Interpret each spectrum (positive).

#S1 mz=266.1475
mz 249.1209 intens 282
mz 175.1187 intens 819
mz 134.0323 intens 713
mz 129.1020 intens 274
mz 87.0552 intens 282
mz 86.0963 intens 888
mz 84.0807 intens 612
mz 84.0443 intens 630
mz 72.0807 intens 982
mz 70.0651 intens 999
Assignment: Neutral losses: NH3 to 249.1209. By mass alone: 129.1020 C6H13N2O+, 87.0552 C3H7N2O+, 86.0963 C5H12N+, 84.0807 C5H10N+, 84.0443 C4H6NO+, 72.0807 C4H10N+, 70.0651 C4H8N+. Candidate ion formulas, none certain: C11H21N3NaO3+ 0.19. tR 0.5 min.

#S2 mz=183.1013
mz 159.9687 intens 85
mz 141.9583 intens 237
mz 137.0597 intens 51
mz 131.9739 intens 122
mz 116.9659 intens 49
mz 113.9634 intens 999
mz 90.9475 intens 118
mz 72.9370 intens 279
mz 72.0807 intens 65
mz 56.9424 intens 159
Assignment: Likely inorganic or metal-containing ion. Estimated probability 0.80. tR 1.2 min.

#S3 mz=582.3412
mz 397.3665 intens 447
mz 355.2621 intens 156 (C24H35O2+)
mz 192.0651 intens 411 (C10H10NO3+)
mz 174.0545 intens 159 (C10H8NO2+)
mz 155.0100 intens 166
mz 146.0597 intens 999 (C9H8NO+)
mz 106.0497 intens 169 (C3H8NO3+)
mz 98.9840 intens 251
mz 88.0391 intens 380 (C3H6NO2+)
mz 57.0701 intens 149 (C4H9+)
Assignment: Likely formula C34H47NO7 ([M+H]+, ion C34H48NO7+). Class: Steroids and steroid derivatives. A better scan would help confirm this. Estimated probability 0.91. tR 2.9 min.
Possible structures for C34H47NO7 [M+H]+ (probability): CC(CCC(=O)O)C1CCC2C3C(O)CC4CC(OC(=O)CC5C(=O)Nc6ccccc65)CCC4(C)C3CC(O)C12C (in silico) 0.15 | something else 0.85

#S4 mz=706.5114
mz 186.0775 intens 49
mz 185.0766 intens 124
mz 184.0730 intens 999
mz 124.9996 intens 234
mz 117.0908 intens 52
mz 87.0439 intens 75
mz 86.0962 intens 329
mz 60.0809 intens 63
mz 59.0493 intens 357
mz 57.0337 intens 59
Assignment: By mass alone: 117.0908 C6H13O2+, 87.0439 C4H7O2+, 86.0962 C5H12N+, 60.0809 C3H10N+, 59.0493 C3H7O+, 57.0337 C3H5O+. tR 3.5 min.

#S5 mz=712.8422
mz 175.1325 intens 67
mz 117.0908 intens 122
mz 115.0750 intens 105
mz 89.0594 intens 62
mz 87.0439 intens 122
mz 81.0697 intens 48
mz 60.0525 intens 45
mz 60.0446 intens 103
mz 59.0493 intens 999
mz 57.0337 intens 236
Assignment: By mass alone: 117.0908 C6H13O2+, 115.0750 C6H11O2+, 89.0594 C4H9O2+, 87.0439 C4H7O2+, 60.0446 C2H6NO+, 59.0493 C3H7O+, 57.0337 C3H5O+. tR 3.9 min.

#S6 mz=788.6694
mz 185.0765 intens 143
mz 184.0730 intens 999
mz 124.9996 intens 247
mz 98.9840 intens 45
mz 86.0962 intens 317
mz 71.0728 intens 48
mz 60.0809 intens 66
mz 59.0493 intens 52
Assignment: By mass alone: 86.0962 C5H12N+, 60.0809 C3H10N+, 59.0493 C3H7O+. tR 4.2 min.

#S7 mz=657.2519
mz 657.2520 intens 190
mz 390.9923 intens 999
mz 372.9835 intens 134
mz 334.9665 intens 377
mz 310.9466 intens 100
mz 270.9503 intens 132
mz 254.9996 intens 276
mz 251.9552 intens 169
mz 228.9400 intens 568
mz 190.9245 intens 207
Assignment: No annotation. tR 5.7 min.

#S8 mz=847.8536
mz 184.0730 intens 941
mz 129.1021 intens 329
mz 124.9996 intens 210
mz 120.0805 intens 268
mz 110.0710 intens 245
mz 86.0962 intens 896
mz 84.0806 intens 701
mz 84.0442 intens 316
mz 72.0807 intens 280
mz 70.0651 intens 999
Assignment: By mass alone: 129.1021 C6H13N2O+, 120.0805 C8H10N+, 110.0710 C5H8N3+, 86.0962 C5H12N+, 84.0806 C5H10N+, 84.0442 C4H6NO+, 72.0807 C4H10N+, 70.0651 C4H8N+. tR 5.7 min.

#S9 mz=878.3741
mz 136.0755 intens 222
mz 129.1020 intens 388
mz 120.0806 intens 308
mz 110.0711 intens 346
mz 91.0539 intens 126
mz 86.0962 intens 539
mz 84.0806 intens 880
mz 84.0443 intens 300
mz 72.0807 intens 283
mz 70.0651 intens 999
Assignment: By mass alone: 136.0755 C8H10NO+, 129.1020 C6H13N2O+, 120.0806 C8H10N+, 110.0711 C5H8N3+, 91.0539 C7H7+, 86.0962 C5H12N+, 84.0806 C5H10N+, 84.0443 C4H6NO+, 72.0807 C4H10N+, 70.0651 C4H8N+. tR 5.9 min.

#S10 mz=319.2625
mz 319.2621 intens 999 (C21H35O2+ (precursor))
mz 287.2360 intens 221 (C20H31O+ (CH4O lost))
mz 121.1009 intens 285 (C9H13+)
mz 119.0854 intens 231 (C9H11+)
mz 105.0697 intens 217 (C8H9+)
mz 95.0853 intens 252 (C7H11+)
mz 93.0698 intens 358 (C7H9+)
mz 81.0697 intens 342 (C6H9+)
mz 79.0542 intens 206 (C6H7+)
mz 67.0542 intens 300 (C5H7+)
Assignment: A weak lead: FA 20:3;O methyl ester, C21H36O3, [M+H-H2O]+. Estimated probability 0.74. tR 7.5 min.

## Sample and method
Sample origin: Mus musculus
Mass spectrometer: Q Exactive
Study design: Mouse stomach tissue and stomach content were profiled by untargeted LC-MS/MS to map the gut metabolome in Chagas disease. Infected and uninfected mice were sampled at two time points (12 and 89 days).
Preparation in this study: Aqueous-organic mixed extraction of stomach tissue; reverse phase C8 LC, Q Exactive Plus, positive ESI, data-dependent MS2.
Run details: material: stomach tissue; health: uninfected; stomach position: right; method: C8 reverse phase, positive ESI, Q Exactive Plus, ddMS2; time: 12 days
Data set: Mice GIMap Stomach Positive
